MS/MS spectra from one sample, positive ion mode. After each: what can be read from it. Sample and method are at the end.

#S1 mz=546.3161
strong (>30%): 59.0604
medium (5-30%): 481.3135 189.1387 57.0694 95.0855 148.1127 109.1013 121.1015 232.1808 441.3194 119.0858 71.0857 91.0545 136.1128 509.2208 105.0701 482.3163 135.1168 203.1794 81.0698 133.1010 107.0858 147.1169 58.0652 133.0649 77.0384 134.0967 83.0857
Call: Fragments with one fitting formula: 147.1169 C11H15+, 135.1168 C10H15+, 134.0967 C9H12N+, 133.1010 C10H13+, 121.1015 C9H13+, 119.0858 C9H11+, 109.1013 C8H13+, 107.0858 C8H11+, 105.0701 C8H9+, 95.0855 C7H11+, 91.0545 C7H7+, 83.0857 C6H11+, 81.0698 C6H9+, 77.0384 C6H5+, 71.0857 C5H11+, 59.0604 C2H7N2+, 58.0652 C3H8N+. RT 789 s.

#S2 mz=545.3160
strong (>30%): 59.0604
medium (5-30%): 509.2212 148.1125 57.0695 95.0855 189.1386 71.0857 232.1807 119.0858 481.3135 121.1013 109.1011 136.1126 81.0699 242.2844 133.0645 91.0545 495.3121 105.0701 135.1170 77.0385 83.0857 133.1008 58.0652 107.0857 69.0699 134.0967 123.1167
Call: Fragments with one fitting formula: 148.1125 C10H14N+, 136.1126 C9H14N+, 135.1170 C10H15+, 134.0967 C9H12N+, 133.1008 C10H13+, 133.0645 C9H9O+, 123.1167 C9H15+, 121.1013 C9H13+, 119.0858 C9H11+, 109.1011 C8H13+, 107.0857 C8H11+, 105.0701 C8H9+, 95.0855 C7H11+, 91.0545 C7H7+, 83.0857 C6H11+, 81.0699 C6H9+, 77.0385 C6H5+, 71.0857 C5H11+, 69.0699 C5H9+, 59.0604 C2H7N2+, 58.0652 C3H8N+, 57.0695 C4H9+. RT 792 s.

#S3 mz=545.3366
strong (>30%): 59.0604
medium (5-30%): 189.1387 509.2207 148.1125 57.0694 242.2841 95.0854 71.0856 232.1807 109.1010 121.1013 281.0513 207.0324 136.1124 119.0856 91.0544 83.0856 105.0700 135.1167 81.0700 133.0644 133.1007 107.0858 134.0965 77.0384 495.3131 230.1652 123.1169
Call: Fragments with one fitting formula: 148.1125 C10H14N+, 136.1124 C9H14N+, 135.1167 C10H15+, 134.0965 C9H12N+, 123.1169 C9H15+, 121.1013 C9H13+, 119.0856 C9H11+, 109.1010 C8H13+, 107.0858 C8H11+, 105.0700 C8H9+, 95.0854 C7H11+, 91.0544 C7H7+, 83.0856 C6H11+, 81.0700 C6H9+, 77.0384 C6H5+, 71.0856 C5H11+, 59.0604 C2H7N2+. RT 792 s.

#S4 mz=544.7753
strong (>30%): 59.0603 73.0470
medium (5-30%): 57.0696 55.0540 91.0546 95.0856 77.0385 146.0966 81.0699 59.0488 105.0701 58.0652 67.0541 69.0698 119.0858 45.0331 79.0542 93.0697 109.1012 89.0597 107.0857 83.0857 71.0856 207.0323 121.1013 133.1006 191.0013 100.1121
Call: Fragments with one fitting formula: 121.1013 C9H13+, 119.0858 C9H11+, 109.1012 C8H13+, 107.0857 C8H11+, 105.0701 C8H9+, 100.1121 C6H14N+, 95.0856 C7H11+, 93.0697 C7H9+, 91.0546 C7H7+, 89.0597 C4H9O2+, 83.0857 C6H11+, 81.0699 C6H9+, 79.0542 C6H7+, 77.0385 C6H5+, 71.0856 C5H11+, 69.0698 C5H9+, 67.0541 C5H7+, 59.0603 C2H7N2+, 59.0488 C3H7O+, 58.0652 C3H8N+, 57.0696 C4H9+, 55.0540 C4H7+, 45.0331 C2H5O+. Commonly read as 91.0546 (benzyl or tropylium), though other structures fit. RT 794 s.

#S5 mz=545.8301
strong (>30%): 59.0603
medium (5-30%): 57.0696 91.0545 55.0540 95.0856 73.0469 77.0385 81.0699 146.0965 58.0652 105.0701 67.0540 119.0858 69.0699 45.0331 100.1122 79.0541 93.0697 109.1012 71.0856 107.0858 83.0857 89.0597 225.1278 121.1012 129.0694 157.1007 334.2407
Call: Fragments with one fitting formula: 121.1012 C9H13+, 119.0858 C9H11+, 109.1012 C8H13+, 107.0858 C8H11+, 105.0701 C8H9+, 100.1122 C6H14N+, 95.0856 C7H11+, 93.0697 C7H9+, 91.0545 C7H7+, 89.0597 C4H9O2+, 83.0857 C6H11+, 81.0699 C6H9+, 79.0541 C6H7+, 77.0385 C6H5+, 71.0856 C5H11+, 69.0699 C5H9+, 67.0540 C5H7+, 59.0603 C2H7N2+, 58.0652 C3H8N+, 57.0696 C4H9+, 55.0540 C4H7+, 45.0331 C2H5O+. Commonly read as 91.0545 (benzyl or tropylium), though other structures fit. RT 796 s.

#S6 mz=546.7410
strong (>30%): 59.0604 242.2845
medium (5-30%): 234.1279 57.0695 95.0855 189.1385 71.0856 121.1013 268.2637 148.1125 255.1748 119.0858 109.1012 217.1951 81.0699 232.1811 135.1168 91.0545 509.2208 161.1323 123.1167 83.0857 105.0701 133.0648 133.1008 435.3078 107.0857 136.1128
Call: Fragments with one fitting formula: 161.1323 C12H17+, 148.1125 C10H14N+, 135.1168 C10H15+, 133.1008 C10H13+, 123.1167 C9H15+, 121.1013 C9H13+, 119.0858 C9H11+, 109.1012 C8H13+, 107.0857 C8H11+, 105.0701 C8H9+, 95.0855 C7H11+, 91.0545 C7H7+, 83.0857 C6H11+, 81.0699 C6H9+, 71.0856 C5H11+, 59.0604 C2H7N2+, 57.0695 C4H9+. RT 798 s.

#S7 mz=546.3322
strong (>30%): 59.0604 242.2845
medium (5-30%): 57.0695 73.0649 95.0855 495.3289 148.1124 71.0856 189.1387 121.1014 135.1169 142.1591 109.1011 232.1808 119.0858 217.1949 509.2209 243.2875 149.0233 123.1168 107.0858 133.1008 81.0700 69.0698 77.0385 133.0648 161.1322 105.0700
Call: Tentative formulas, best first: C33H44N3O4+ (88% of fragment height). Fragments with one fitting formula: 161.1322 C12H17+, 148.1124 C10H14N+, 142.1591 C9H20N+, 135.1169 C10H15+, 123.1168 C9H15+, 121.1014 C9H13+, 119.0858 C9H11+, 109.1011 C8H13+, 107.0858 C8H11+, 105.0700 C8H9+, 95.0855 C7H11+, 81.0700 C6H9+, 77.0385 C6H5+, 73.0649 C4H9O+, 71.0856 C5H11+, 69.0698 C5H9+, 59.0604 C2H7N2+, 57.0695 C4H9+. RT 800 s.

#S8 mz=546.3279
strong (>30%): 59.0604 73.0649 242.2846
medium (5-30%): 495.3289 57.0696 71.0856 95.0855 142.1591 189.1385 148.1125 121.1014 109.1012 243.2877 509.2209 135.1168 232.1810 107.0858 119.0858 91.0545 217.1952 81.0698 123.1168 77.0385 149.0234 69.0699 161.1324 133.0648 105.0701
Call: Tentative formulas, best first: C28H44N5O6+ (87% of fragment height). Fragments with one fitting formula: 161.1324 C12H17+, 148.1125 C10H14N+, 142.1591 C9H20N+, 135.1168 C10H15+, 123.1168 C9H15+, 121.1014 C9H13+, 119.0858 C9H11+, 109.1012 C8H13+, 107.0858 C8H11+, 105.0701 C8H9+, 95.0855 C7H11+, 91.0545 C7H7+, 81.0698 C6H9+, 77.0385 C6H5+, 73.0649 C4H9O+, 71.0856 C5H11+, 69.0699 C5H9+, 59.0604 C2H7N2+, 57.0696 C4H9+. RT 802 s.

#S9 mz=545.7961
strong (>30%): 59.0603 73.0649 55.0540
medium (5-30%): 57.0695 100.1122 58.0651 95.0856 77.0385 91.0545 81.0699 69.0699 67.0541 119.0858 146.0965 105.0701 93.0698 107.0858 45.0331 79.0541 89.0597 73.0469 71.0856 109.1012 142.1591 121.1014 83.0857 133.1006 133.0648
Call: Fragments with one fitting formula: 142.1591 C9H20N+, 121.1014 C9H13+, 119.0858 C9H11+, 109.1012 C8H13+, 107.0858 C8H11+, 105.0701 C8H9+, 100.1122 C6H14N+, 95.0856 C7H11+, 93.0698 C7H9+, 91.0545 C7H7+, 89.0597 C4H9O2+, 83.0857 C6H11+, 81.0699 C6H9+, 79.0541 C6H7+, 77.0385 C6H5+, 73.0649 C4H9O+, 71.0856 C5H11+, 69.0699 C5H9+, 67.0541 C5H7+, 59.0603 C2H7N2+, 58.0651 C3H8N+, 57.0695 C4H9+, 55.0540 C4H7+, 45.0331 C2H5O+. Commonly read as 91.0545 (benzyl or tropylium), though other structures fit. RT 802 s.

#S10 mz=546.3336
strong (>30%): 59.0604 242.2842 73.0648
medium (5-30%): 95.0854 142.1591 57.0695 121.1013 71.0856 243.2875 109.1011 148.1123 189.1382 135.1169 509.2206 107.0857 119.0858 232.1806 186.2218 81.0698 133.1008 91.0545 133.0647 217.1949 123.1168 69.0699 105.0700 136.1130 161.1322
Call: Fragments with one fitting formula: 161.1322 C12H17+, 148.1123 C10H14N+, 142.1591 C9H20N+, 135.1169 C10H15+, 123.1168 C9H15+, 121.1013 C9H13+, 119.0858 C9H11+, 109.1011 C8H13+, 107.0857 C8H11+, 105.0700 C8H9+, 95.0854 C7H11+, 91.0545 C7H7+, 81.0698 C6H9+, 73.0648 C4H9O+, 71.0856 C5H11+, 69.0699 C5H9+, 59.0604 C2H7N2+, 57.0695 C4H9+. RT 804 s.

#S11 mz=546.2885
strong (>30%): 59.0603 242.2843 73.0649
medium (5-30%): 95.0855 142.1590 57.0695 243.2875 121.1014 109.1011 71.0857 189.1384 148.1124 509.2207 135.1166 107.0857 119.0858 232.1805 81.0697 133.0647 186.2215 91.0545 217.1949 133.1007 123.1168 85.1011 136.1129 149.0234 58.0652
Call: Fragments with one fitting formula: 148.1124 C10H14N+, 142.1590 C9H20N+, 135.1166 C10H15+, 123.1168 C9H15+, 121.1014 C9H13+, 119.0858 C9H11+, 109.1011 C8H13+, 107.0857 C8H11+, 95.0855 C7H11+, 91.0545 C7H7+, 85.1011 C6H13+, 81.0697 C6H9+, 73.0649 C4H9O+, 71.0857 C5H11+, 59.0603 C2H7N2+, 58.0652 C3H8N+, 57.0695 C4H9+. RT 805 s.

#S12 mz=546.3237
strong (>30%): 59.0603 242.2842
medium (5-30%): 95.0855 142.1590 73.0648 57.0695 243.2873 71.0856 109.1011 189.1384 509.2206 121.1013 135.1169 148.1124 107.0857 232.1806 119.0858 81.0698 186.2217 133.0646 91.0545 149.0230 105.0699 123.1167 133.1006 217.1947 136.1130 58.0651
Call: Fragments with one fitting formula: 149.0230 C8H5O3+, 148.1124 C10H14N+, 142.1590 C9H20N+, 135.1169 C10H15+, 133.0646 C9H9O+, 123.1167 C9H15+, 121.1013 C9H13+, 119.0858 C9H11+, 109.1011 C8H13+, 107.0857 C8H11+, 105.0699 C8H9+, 95.0855 C7H11+, 91.0545 C7H7+, 81.0698 C6H9+, 73.0648 C4H9O+, 71.0856 C5H11+, 59.0603 C2H7N2+, 58.0651 C3H8N+, 57.0695 C4H9+. RT 806 s.

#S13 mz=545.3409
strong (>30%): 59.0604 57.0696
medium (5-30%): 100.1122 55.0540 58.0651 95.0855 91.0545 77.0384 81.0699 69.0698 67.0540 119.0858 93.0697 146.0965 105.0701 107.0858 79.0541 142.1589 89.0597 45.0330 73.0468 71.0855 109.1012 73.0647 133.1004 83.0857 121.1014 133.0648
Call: Tentative formulas, best first: C31H49N2O4S+ (96% of fragment height). Fragments with one fitting formula: 142.1589 C9H20N+, 121.1014 C9H13+, 119.0858 C9H11+, 109.1012 C8H13+, 107.0858 C8H11+, 105.0701 C8H9+, 100.1122 C6H14N+, 95.0855 C7H11+, 93.0697 C7H9+, 91.0545 C7H7+, 89.0597 C4H9O2+, 83.0857 C6H11+, 81.0699 C6H9+, 79.0541 C6H7+, 77.0384 C6H5+, 73.0647 C4H9O+, 71.0855 C5H11+, 69.0698 C5H9+, 67.0540 C5H7+, 59.0604 C2H7N2+, 58.0651 C3H8N+, 57.0696 C4H9+, 55.0540 C4H7+. Commonly read as 91.0545 (benzyl or tropylium), though other structures fit. RT 806 s.

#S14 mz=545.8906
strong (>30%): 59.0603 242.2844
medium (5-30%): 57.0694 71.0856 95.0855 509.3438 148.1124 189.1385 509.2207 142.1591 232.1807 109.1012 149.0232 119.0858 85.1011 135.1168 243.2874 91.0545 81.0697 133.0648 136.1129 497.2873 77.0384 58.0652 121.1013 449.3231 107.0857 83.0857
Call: Fragments with one fitting formula: 149.0232 C8H5O3+, 148.1124 C10H14N+, 142.1591 C9H20N+, 135.1168 C10H15+, 121.1013 C9H13+, 119.0858 C9H11+, 109.1012 C8H13+, 107.0857 C8H11+, 95.0855 C7H11+, 91.0545 C7H7+, 85.1011 C6H13+, 83.0857 C6H11+, 81.0697 C6H9+, 77.0384 C6H5+, 71.0856 C5H11+, 59.0603 C2H7N2+, 58.0652 C3H8N+. RT 810 s.

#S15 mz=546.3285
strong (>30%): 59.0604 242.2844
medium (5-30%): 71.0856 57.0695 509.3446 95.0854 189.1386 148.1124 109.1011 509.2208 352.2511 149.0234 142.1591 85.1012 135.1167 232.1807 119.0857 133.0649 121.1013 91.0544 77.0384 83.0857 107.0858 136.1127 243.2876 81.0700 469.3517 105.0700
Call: Tentative formulas, best first: C28H44N5O6+ (90% of fragment height). Fragments with one fitting formula: 148.1124 C10H14N+, 142.1591 C9H20N+, 135.1167 C10H15+, 121.1013 C9H13+, 119.0857 C9H11+, 109.1011 C8H13+, 107.0858 C8H11+, 105.0700 C8H9+, 95.0854 C7H11+, 91.0544 C7H7+, 85.1012 C6H13+, 83.0857 C6H11+, 81.0700 C6H9+, 77.0384 C6H5+, 71.0856 C5H11+, 59.0604 C2H7N2+, 57.0695 C4H9+. RT 811 s.

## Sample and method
Study organism: Water
Run details: method: pre-defined method, reversed-phase LC-HRMS; material: drinking water passive sampler extract
Repository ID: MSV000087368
